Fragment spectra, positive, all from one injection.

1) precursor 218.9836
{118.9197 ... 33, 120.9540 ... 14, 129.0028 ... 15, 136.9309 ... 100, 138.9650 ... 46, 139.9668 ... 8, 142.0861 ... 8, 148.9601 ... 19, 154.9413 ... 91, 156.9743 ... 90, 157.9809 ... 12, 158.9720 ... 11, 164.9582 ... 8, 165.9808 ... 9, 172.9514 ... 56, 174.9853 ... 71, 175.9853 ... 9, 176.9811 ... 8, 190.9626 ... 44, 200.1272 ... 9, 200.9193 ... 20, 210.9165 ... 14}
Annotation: Likely inorganic or metal-containing ion. Estimated probability 0.80. tR 0.2 min.

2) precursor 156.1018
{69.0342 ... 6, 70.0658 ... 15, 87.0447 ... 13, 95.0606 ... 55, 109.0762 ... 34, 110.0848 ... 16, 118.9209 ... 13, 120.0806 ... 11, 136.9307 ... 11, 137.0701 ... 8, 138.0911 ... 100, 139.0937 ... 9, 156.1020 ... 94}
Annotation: Ion C8H14NO2+, likely [M+H]+ of C8H13NO2; structure open. A better scan would help confirm this. Estimated probability 0.88. tR 0.3 min.
Structure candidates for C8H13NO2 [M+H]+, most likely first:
O=C(O)CCCN1C=CCC1 (in silico) 5%
Laburninic acid, O=C(O)C1CCN2CCCC12 5%
not listed 90%

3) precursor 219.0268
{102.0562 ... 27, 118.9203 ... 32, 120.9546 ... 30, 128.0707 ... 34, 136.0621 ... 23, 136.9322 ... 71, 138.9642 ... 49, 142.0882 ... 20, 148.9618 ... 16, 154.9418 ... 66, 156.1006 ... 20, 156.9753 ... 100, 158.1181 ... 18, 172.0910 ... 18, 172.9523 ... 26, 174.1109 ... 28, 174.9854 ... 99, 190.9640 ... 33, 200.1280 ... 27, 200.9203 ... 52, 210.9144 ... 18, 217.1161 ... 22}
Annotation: Likely inorganic or metal-containing ion. Estimated probability 0.80. tR 0.3 min.

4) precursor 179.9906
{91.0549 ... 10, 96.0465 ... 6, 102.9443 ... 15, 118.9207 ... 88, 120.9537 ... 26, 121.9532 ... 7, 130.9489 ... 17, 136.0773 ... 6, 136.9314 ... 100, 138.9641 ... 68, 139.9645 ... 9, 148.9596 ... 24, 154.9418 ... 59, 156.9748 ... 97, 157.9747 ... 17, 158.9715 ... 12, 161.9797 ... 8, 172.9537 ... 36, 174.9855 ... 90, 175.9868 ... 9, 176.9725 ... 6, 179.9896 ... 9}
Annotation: Likely inorganic or metal-containing ion. Estimated probability 0.80. tR 0.3 min.

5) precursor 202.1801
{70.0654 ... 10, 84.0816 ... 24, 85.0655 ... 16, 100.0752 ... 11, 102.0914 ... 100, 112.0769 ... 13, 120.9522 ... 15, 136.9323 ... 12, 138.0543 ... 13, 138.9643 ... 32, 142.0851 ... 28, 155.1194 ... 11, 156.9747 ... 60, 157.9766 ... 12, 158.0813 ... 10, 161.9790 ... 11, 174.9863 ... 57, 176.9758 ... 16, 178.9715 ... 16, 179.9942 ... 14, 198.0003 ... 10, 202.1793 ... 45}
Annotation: Fragments: 102.0914 C5H12NO+, 85.0655 C5H9O+, 84.0816 C5H10N+. [M+H]+ of C11H23NO2; a weak lead is 4-Hydroxy-1-(2-hydroxyethyl)-2,2,6,6-tetramethylpiperidine, CC1(C)CC(O)CC(C)(C)N1CCO or something close to it. Much of the strong signal is not assigned to this ion. tR 0.3 min.

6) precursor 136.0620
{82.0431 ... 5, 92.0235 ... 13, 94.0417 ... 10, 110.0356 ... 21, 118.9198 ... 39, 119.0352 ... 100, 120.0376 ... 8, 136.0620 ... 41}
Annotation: Best ion formula, uncertain: C5H6N5+. The call may need more than this one scan. Estimated probability 0.80. tR 0.3 min.

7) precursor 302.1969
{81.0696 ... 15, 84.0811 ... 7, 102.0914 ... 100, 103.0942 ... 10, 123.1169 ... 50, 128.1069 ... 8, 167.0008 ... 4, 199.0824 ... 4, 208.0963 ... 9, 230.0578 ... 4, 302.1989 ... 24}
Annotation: Fragment formulas: 128.1069 C7H14NO+, 123.1169 C9H15+, 102.0914 C5H12NO+, 81.0696 C6H9+. Tentatively CC1(C)CC(OC(=O)CCC(=O)O)CC(C)(C)N1CCO (C15H27NO5, [M+H]+). Estimated probability 0.64. tR 0.9 min.
Structure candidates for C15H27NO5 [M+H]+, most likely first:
CC1(C)CC(OC(=O)CCC(=O)O)CC(C)(C)N1CCO 64%
CC1(C)CC(O)CC(C)(C)N1CCOC(=O)CCC(=O)O 5%
CCON1C(C)(C)CC(OC(=O)CCC(=O)O)CC1(C)C 4%
CC(O)N1C(C)(C)CC(OC(=O)CCC(=O)O)CC1(C)C 3%
not listed 24%

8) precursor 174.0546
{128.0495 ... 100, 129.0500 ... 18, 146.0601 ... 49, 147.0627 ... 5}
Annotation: Main product ions: 146.0601 C9H8NO+, 128.0495 C9H6N+. Tentatively 2-quinolinecarboxylic acid, O=C(O)c1ccc2ccccc2n1 (C10H7NO2, [M+H]+). Estimated probability 0.64. tR 1.5 min.
Structure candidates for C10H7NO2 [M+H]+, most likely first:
2-quinolinecarboxylic acid, O=C(O)c1ccc2ccccc2n1 64%
not listed 36%

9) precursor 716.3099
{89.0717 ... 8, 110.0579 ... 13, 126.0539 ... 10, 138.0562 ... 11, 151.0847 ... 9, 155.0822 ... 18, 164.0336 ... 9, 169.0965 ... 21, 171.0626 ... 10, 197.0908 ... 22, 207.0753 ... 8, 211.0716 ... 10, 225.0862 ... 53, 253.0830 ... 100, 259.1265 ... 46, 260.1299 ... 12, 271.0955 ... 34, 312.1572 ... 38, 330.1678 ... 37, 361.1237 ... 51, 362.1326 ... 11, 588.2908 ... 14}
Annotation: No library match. No formula scored well. Low-mass fragments fit 138.0562 C7H8NO2+, 89.0717 C3H9N2O+. tR 2.5 min.

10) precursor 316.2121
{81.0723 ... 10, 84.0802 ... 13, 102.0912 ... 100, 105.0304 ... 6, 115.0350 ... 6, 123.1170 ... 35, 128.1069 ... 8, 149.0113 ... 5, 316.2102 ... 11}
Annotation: Fragment formulas: 123.1170 C9H15+, 102.0912 C5H12NO+. Ion C16H30NO5+, likely [M+H]+ of C16H29NO5; structure open. Class: Fatty Acyls. Estimated probability 0.89. tR 2.6 min.
Structure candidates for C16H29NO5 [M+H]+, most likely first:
COC(=O)CCC(=O)OCCN1C(C)(C)CC(O)CC1(C)C 11%
CC1(C)CC(OC(=O)CCCC(=O)O)CC(C)(C)N1CCO (in silico) 3%
COC(=O)CCC(=O)OC1CC(C)(C)N(CCO)C(C)(C)C1 (in silico) 3%
not listed 83%

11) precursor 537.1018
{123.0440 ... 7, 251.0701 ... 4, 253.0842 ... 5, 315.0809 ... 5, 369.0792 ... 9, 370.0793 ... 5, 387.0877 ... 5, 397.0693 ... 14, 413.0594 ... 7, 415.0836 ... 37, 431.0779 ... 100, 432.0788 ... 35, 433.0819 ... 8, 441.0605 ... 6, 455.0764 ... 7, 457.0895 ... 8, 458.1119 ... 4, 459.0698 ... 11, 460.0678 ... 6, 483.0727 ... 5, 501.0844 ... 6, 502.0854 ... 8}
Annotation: Main product ions: 431.0779 C24H15O8+, 415.0836 C24H15O7+, 397.0693 C24H13O6+. Ion C27H21O12+, likely [M+H]+ of C27H20O12; structure open. Estimated probability 0.81. tR 2.8 min.

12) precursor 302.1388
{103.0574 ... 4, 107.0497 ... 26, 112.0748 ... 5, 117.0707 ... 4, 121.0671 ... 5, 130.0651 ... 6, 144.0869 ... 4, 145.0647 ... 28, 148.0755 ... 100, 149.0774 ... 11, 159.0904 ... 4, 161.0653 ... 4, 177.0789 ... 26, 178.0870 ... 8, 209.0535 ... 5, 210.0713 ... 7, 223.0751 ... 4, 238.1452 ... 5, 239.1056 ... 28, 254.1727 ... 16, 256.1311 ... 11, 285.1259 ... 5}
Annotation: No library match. No formula scored well. Low-mass fragments fit 130.0651 C9H8N+, 107.0497 C7H7O+. tR 3.0 min.

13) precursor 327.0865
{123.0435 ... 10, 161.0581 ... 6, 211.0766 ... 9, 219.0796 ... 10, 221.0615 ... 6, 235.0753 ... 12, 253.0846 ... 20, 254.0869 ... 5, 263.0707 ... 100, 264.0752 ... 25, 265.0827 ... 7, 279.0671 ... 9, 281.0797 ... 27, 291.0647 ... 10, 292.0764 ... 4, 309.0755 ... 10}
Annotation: Ion C18H15O6+, likely [M+H]+ of C18H14O6; structure open. Estimated probability 0.84. tR 3.0 min.

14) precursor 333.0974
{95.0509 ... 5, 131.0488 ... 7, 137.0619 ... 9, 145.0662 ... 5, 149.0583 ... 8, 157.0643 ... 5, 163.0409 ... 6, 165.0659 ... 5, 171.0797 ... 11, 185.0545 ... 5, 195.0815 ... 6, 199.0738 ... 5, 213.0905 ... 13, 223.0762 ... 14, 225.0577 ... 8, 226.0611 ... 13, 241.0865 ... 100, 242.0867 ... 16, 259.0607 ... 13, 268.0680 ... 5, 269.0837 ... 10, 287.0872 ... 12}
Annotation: Best ion formula, uncertain: C17H17O7+. A better scan would help confirm this. Estimated probability 0.79. tR 3.0 min.

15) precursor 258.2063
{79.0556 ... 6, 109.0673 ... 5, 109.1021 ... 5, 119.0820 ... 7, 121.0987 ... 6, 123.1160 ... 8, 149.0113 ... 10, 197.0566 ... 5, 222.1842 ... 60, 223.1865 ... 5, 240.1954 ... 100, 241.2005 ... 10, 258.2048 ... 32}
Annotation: Composition C14H28NO3+; not identified further. A better scan would help confirm this. Estimated probability 0.93. tR 3.1 min.

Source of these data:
Source: Ceratotherium simum simum
Mass spectrometer: maXis
Study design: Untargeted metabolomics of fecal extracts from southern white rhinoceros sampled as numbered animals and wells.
Sample metadata: material: feces; method: C18 RP-UHPLC, positive mode, Bruker maXis Impact; extract: methanol
Title: SD Zoo - TheWilds - Maxis
